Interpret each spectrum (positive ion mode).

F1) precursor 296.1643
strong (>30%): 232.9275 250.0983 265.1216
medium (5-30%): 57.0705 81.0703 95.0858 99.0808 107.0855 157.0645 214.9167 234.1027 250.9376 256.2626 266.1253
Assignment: Ion formula C19H22NO2+; adduct and structure open. RT = 35.1 min

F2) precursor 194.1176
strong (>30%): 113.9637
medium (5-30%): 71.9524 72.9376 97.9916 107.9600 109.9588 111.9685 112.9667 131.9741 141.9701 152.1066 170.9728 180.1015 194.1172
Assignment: Best ion formula, uncertain: C11H16NO2+. Some main peaks are unassigned, so the spectrum may be mixed. RT = 35.1 min

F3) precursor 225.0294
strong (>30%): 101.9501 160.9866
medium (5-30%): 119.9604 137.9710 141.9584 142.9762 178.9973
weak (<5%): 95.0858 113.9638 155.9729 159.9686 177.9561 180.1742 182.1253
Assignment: Reads as inorganic or metal-containing ion. Confidence 0.80. RT = 35.2 min

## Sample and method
Organism: Nelumbo nucifera
MS platform: Q Exactive
Study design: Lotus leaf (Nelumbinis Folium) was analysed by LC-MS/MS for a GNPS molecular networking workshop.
Material: leaf
Method: Q Exactive
Data set: Workshop molecular network
MassIVE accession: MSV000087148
